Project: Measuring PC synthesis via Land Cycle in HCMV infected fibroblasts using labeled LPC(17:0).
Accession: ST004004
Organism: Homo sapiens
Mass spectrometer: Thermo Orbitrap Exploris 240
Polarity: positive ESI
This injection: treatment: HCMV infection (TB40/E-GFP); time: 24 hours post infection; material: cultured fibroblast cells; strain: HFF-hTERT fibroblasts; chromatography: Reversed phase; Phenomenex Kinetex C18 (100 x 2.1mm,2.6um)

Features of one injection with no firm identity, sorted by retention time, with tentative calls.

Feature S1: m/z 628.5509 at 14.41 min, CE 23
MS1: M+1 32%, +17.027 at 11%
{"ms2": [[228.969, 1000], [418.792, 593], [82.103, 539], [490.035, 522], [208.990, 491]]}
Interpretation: Tentative composition C37H74NO6+. A better scan would help confirm this. Much of the strong signal is not assigned to this ion.

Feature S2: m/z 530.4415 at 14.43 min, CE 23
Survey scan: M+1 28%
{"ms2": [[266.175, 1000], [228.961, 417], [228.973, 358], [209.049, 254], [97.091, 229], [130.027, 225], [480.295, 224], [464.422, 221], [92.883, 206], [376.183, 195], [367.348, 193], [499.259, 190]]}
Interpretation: Composition C30H60NO6+; not identified further. A better scan would help confirm this.

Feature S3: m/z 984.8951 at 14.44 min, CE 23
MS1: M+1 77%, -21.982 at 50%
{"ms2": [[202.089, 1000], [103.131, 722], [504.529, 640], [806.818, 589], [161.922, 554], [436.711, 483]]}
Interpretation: Tentative composition C63H118NO6+. Much of the strong signal is not assigned to this ion.

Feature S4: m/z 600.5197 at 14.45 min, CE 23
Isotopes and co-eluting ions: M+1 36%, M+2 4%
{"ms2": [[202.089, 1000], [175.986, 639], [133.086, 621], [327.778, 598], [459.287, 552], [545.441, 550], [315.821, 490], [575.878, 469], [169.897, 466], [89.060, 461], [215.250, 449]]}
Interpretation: Tentative composition C35H70NO6+. A better scan would help confirm this. Much of the strong signal is not assigned to this ion.

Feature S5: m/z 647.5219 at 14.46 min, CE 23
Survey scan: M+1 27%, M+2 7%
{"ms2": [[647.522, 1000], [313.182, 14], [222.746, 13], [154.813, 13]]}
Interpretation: Composition C38H72NaO6+; not identified further. Another ion of the same compound would help confirm this.

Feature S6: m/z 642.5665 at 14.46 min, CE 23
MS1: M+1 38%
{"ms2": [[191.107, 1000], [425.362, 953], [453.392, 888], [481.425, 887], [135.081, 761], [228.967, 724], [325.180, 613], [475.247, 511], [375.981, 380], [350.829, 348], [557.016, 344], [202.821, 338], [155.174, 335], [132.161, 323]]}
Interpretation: Composition C38H76NO6+; not identified further. A better scan would help confirm this.

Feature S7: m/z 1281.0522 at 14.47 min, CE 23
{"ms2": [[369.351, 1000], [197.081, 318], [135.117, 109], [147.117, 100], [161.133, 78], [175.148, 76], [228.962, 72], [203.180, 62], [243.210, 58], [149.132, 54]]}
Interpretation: No confident formula. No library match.

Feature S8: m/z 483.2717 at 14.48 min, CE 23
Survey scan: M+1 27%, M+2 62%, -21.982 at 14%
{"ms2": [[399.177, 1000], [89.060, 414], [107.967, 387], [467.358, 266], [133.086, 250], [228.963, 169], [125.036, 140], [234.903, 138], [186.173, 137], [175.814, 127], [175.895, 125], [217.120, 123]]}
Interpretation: No confident formula. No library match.

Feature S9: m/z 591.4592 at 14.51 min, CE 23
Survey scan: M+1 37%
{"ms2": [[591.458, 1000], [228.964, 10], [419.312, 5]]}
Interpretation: Tentative composition C34H64NaO6+. A better scan would help confirm this.

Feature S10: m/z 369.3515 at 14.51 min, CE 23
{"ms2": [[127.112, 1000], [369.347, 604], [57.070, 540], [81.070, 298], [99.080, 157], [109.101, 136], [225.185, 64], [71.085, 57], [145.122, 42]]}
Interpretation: Composition C27H45+; not identified further. A better scan would help confirm this. The spectrum may be mixed.

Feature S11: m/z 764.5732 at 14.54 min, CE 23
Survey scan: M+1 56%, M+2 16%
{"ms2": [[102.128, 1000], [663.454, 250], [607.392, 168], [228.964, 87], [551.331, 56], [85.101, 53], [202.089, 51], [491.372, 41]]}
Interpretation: No confident formula. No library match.

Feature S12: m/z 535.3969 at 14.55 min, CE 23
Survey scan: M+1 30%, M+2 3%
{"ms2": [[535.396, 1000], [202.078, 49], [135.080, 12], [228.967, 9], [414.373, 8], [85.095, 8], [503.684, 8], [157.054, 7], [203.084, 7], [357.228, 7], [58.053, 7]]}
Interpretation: Tentative composition C30H56NaO6+. Another ion of the same compound would help confirm this.

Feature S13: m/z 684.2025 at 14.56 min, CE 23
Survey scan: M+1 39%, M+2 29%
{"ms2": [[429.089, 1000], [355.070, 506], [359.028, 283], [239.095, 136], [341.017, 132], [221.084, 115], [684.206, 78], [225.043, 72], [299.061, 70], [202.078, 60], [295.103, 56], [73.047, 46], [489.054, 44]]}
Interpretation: Reads as siloxane background ion.

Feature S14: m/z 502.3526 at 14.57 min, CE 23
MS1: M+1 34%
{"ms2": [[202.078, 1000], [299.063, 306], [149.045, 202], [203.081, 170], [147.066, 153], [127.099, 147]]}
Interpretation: Reads as siloxane background ion. A better scan would help confirm this.

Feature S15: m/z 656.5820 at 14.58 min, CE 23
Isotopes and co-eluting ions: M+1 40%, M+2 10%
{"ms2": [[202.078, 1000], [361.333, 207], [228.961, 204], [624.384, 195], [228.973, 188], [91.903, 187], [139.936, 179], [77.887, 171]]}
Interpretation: Tentative composition C39H78NO6+. A better scan would help confirm this.

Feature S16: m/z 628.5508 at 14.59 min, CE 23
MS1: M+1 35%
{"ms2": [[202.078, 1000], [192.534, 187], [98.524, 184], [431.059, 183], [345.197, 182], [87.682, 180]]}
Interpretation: Tentative composition C37H74NO6+. A better scan would help confirm this.

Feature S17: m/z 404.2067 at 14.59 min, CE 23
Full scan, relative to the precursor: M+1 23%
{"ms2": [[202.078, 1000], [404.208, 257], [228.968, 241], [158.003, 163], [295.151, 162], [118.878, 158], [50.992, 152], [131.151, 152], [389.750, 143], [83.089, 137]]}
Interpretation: Tentative composition C22H30NO6+. A better scan would help confirm this. Much of the strong signal is not assigned to this ion.

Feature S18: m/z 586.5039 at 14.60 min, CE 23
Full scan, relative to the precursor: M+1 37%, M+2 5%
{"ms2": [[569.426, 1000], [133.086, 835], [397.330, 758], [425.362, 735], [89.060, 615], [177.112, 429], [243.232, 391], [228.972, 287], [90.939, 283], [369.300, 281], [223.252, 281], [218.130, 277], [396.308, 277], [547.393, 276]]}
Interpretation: Composition C34H68NO6+; not identified further. Likely class: Glycerolipids.
Fragment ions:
218.130 C14H18O2+•
243.232 C15H31O2+
369.300 C22H41O4+
397.330 C24H45O4+
425.362 C26H49O4+

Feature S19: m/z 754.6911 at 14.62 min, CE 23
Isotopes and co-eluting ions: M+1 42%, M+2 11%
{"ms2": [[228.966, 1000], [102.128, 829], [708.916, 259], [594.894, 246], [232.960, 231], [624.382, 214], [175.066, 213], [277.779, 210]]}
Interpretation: Tentative composition C46H92NO6+. Much of the strong signal is not assigned to this ion.

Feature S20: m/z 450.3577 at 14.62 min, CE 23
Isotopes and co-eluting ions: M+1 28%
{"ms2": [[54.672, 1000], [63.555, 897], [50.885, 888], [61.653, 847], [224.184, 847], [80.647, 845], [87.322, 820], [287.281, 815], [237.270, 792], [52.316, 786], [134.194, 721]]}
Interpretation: Tentative composition C27H48NO4+. Much of the strong signal is not assigned to this ion.

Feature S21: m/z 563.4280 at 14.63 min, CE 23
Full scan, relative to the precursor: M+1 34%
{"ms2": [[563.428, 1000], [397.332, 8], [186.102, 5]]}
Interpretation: Tentative composition C32H60NaO6+.
Fragment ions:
397.332 C24H45O4+
563.428 precursor

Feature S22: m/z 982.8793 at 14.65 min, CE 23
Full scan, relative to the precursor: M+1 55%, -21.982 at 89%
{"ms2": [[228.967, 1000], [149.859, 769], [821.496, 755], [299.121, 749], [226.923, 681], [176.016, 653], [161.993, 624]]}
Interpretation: Tentative composition C63H116NO6+. Much of the strong signal is not assigned to this ion.

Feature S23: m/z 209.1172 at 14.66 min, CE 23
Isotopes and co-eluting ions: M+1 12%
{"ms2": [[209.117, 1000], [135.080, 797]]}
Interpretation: Ion C12H17O3+, likely [M+H]+ of C12H16O3; structure open.
Fragment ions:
135.080 C9H11O+ (loss of C3H6O2)
209.117 precursor

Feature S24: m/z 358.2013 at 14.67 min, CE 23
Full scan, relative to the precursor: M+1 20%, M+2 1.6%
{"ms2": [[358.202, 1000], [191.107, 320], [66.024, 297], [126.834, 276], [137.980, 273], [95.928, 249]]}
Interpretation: Tentative composition C21H28NO4+.

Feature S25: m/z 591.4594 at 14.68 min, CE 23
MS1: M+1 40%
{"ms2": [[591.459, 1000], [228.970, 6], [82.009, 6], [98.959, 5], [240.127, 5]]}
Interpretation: Tentative composition C34H64NaO6+. A better scan would help confirm this.

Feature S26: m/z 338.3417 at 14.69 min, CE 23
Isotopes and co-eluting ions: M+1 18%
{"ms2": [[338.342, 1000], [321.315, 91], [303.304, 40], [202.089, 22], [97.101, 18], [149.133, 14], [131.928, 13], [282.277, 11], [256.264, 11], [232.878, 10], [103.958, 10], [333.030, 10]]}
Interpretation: Tentatively the lipid FA 22:1 amide (C22H43NO, [M+H]+).
Fragment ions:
97.101 C7H13+
149.133 C11H17+
256.264 C16H34NO+ (loss of C6H10)
303.304 C22H39+ (loss of H2O + NH3)
321.315 C22H41O+ (loss of NH3)
338.342 precursor

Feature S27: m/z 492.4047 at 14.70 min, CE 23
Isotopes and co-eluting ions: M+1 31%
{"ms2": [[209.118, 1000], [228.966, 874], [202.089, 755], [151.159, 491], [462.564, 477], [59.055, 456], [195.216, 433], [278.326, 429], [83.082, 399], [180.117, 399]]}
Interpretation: Tentative composition C30H54NO4+. Much of the strong signal is not assigned to this ion.

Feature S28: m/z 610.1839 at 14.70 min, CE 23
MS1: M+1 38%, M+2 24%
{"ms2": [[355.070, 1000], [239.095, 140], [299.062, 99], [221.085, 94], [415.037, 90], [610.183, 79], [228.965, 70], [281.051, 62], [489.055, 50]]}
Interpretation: Reads as siloxane background ion.

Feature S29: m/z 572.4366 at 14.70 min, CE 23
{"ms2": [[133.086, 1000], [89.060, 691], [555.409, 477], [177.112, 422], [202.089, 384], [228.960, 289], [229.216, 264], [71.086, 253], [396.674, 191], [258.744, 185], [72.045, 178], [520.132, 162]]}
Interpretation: Tentatively CCCCCCCCCCOCCOCCOCCOCCOCCOCCOCCOCCOCCO or a related isomer (C28H58O10, [M+NH4]+). Likely class: Organooxygen compounds. The spectrum may be mixed.
Fragment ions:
71.086 C5H11+
89.060 C4H9O2+
133.086 C6H13O3+
177.112 C8H17O4+
229.216 C14H29O2+
555.409 C28H59O10+ (loss of NH3)
Candidates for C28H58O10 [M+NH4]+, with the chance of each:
CCCCCCCCCCOCCOCCOCCOCCOCCOCCOCCOCCOCCO (50%)
CC(C)CCCCCCCOCCOCCOCCOCCOCCOCCOCCOCCOCCO (4%)
something else (46%)
